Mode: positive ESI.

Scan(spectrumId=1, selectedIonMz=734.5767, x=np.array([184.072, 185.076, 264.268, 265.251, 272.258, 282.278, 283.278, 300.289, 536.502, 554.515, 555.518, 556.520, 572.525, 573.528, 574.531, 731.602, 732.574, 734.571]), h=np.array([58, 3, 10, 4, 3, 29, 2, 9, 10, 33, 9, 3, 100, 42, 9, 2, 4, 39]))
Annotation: Neutral losses: C6H10O5 to 572.525, C6H12O6 to 554.515. RT = 9.8 min

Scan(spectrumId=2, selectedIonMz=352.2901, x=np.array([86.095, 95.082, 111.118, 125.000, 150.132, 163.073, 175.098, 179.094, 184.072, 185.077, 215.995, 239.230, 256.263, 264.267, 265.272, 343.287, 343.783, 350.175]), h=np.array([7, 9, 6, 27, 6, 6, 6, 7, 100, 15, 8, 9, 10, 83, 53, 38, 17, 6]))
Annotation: Small ions: 111.118 C8H15+, 86.095 C5H12N+. RT = 10.7 min

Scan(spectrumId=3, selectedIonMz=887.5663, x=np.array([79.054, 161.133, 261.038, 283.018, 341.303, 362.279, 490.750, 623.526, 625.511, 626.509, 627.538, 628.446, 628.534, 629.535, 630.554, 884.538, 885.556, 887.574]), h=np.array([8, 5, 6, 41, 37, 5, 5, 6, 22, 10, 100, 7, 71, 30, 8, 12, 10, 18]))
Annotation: Main product ions: 627.538 C41H71O4+, 341.303 C21H41O3+, 161.133 C12H17+, 79.054 C6H7+. Likely formula C47H83O13P ([M+H]+, ion C47H84O13P+). Likely class: Glycerophospholipids. RT = 9.8 min

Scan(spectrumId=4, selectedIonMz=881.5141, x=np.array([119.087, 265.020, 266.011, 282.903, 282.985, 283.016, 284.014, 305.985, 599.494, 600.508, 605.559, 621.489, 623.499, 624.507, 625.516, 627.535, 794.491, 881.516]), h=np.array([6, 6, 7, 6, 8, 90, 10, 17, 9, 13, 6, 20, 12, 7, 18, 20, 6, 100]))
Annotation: Likely the lipid PI 36:4 (C45H79O13P, [M+Na]+). RT = 10.0 min

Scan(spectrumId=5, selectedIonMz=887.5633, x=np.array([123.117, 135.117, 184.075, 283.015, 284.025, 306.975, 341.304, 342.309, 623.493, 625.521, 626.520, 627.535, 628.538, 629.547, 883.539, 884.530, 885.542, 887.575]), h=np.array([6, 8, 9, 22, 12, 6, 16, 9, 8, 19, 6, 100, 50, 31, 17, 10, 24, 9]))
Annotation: Main product ions: 629.547 C41H73O4+, 627.535 C41H71O4+, 625.521 C41H69O4+, 283.015 C15H8O4P+. Likely the lipid PI 38:4 (C47H83O13P, [M+H]+). RT = 10.0 min

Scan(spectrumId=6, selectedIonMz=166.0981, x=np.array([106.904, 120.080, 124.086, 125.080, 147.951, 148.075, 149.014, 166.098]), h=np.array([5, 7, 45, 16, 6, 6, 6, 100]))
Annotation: Neutral losses: C2H2O to 124.086. The ion is C8H12N3O+. This scan alone may not settle the call. RT = 11.0 min

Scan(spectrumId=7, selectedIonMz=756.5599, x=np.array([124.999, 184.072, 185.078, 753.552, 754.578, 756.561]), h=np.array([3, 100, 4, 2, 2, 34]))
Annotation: Tentative formulas, best first: C40H79NNaO10+ (81% of fragment height). RT = 9.8 min

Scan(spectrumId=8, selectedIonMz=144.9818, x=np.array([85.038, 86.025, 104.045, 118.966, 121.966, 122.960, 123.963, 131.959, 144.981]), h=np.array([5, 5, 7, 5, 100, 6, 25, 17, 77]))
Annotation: Reads as inorganic or metal-containing ion. RT = 11.1 min

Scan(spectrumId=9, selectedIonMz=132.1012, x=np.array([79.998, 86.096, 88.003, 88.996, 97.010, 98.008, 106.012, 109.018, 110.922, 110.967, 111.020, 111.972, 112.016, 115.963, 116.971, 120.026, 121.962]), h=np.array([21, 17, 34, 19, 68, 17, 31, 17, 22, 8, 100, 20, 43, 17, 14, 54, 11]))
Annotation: Neutral losses: CH2O2 to 86.096. The ion is C6H14NO2+. Much of the strong signal is not assigned to this ion. RT = 9.9 min

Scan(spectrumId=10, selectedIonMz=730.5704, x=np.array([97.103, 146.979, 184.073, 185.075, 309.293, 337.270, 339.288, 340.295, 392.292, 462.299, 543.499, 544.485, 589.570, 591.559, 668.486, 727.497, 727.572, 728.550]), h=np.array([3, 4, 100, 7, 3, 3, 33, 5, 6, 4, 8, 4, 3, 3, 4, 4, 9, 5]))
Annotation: Main product ions: 544.485 C32H67NO3P+, 462.299 C23H45NO6P+, 339.288 C21H39O3+, 184.073 C5H15NO4P+. Ion formula probably C41H81NO7P+. RT = 10.8 min

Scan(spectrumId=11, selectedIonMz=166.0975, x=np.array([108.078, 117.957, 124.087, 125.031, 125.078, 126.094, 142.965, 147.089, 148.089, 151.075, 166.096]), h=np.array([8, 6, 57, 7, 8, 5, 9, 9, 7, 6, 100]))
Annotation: Neutral losses: C2H2O to 124.087. Ion formula probably C8H12N3O+. RT = 11.1 min

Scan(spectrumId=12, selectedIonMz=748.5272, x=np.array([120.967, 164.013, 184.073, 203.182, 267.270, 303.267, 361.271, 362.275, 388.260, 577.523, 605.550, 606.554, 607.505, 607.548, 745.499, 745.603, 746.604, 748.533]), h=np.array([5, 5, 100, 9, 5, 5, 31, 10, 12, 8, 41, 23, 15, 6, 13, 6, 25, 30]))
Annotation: Neutral losses: C2H8NO4P to 607.505. Ion formula probably C43H75NO7P+. Likely class: Glycerophospholipids. RT = 11.0 min

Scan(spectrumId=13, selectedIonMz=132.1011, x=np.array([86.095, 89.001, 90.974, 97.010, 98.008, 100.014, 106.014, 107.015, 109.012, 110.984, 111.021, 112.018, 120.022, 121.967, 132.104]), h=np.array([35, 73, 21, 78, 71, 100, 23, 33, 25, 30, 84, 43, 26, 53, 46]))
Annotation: Neutral losses: CH2O2 to 86.095. The ion is C6H14NO2+. This scan alone may not settle the call. Much of the strong signal is not assigned to this ion. RT = 10.4 min

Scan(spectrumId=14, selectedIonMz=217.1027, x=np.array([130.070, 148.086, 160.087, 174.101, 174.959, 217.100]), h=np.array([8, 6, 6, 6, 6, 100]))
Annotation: Reads as inorganic or metal-containing ion. This scan alone may not settle the call. RT = 10.9 min

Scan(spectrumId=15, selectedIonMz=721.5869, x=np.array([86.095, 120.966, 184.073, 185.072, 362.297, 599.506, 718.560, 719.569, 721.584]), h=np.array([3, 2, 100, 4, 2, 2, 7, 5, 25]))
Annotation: Likely formula C39H81N2O7P ([M+H]+, ion C39H82N2O7P+). RT = 9.7 min

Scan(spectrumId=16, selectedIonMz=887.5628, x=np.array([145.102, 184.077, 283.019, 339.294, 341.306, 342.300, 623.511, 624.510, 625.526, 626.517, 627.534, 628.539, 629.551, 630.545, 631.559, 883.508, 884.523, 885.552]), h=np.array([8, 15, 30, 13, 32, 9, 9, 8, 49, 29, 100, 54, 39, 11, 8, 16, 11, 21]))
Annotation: Assigned ions: 629.551 C41H73O4+, 627.534 C41H71O4+, 625.526 C38H74O4P+. Likely the lipid PI 38:4 (C47H83O13P, [M+H]+). RT = 10.2 min

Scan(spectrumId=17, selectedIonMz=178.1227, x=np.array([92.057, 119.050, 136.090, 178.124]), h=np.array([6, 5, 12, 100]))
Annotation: Neutral losses: C3H9N to 119.050. Ion formula probably C11H16NO+. RT = 10.4 min

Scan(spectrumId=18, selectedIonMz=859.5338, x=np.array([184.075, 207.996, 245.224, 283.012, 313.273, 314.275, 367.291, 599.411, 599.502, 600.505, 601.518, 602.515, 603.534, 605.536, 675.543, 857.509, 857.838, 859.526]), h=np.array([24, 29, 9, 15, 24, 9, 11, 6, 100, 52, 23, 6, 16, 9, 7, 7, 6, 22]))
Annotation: Assigned ions: 599.502 C39H67O4+, 313.273 C19H37O3+. Likely formula C45H79O13P ([M+H]+, ion C45H80O13P+). Likely class: Glycerophospholipids. RT = 10.0 min

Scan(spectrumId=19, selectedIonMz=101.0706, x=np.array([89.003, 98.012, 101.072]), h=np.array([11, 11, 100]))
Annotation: Ion formula probably C4H9N2O+. This scan alone may not settle the call. RT = 9.8 min

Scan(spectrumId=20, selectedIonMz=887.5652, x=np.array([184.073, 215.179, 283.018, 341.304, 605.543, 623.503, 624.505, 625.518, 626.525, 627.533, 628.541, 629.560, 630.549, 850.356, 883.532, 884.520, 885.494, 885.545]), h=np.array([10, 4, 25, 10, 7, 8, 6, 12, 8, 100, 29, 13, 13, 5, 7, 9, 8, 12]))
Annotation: Peaks explained: 627.533 C41H71O4+, 341.304 C21H41O3+. Likely the lipid PI 38:4 (C47H83O13P, [M+H]+). RT = 10.0 min

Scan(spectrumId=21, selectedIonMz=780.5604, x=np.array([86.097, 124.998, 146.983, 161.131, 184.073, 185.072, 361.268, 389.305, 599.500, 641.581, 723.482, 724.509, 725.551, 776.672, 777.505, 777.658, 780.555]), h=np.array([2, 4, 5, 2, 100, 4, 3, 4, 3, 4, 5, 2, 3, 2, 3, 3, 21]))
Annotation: Fragments: 184.073 C5H15NO4P+, 146.983 C4H4O4P+. Likely formula C44H78NO8P ([M+H]+, ion C44H79NO8P+). Likely class: Glycerophospholipids. RT = 10.9 min

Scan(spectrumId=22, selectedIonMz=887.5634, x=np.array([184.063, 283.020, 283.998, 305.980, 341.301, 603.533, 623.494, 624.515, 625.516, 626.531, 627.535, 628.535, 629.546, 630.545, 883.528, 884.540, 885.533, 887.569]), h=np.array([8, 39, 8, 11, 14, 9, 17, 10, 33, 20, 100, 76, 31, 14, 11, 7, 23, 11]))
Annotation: Likely the lipid PI 38:4 (C47H83O13P, [M+H]+). RT = 10.0 min

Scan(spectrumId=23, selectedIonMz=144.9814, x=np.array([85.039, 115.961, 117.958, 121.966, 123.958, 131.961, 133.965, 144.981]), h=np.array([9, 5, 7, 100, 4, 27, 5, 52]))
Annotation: Ion formula probably C2H7ClO3P+. This scan alone may not settle the call. Much of the strong signal is not assigned to this ion. RT = 11.1 min

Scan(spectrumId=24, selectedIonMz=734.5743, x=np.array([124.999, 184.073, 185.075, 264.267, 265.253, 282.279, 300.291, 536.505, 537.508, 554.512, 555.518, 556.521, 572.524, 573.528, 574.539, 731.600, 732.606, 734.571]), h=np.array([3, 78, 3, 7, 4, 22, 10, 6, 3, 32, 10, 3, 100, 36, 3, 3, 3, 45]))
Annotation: Neutral losses: C6H10O5 to 572.524, C6H12O6 to 554.512. Tentative formulas, best first: C47H76NO5+ (90% of fragment height). RT = 9.8 min

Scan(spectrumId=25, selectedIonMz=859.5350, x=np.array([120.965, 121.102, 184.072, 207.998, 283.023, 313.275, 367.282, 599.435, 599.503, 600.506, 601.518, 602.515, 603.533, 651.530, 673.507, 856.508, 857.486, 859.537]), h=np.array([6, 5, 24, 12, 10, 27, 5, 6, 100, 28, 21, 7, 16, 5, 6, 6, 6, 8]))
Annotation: Assigned ions: 673.507 C41H69O7+, 603.533 C39H71O4+, 601.518 C39H69O4+, 599.503 C39H67O4+, 367.282 C22H39O4+, 313.275 C19H37O3+. Likely formula C45H79O13P ([M+H]+, ion C45H80O13P+). Likely class: Glycerophospholipids. RT = 10.1 min

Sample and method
Instrument: maXis
Run type: pooled QC
Study: CalTech murine model autism study
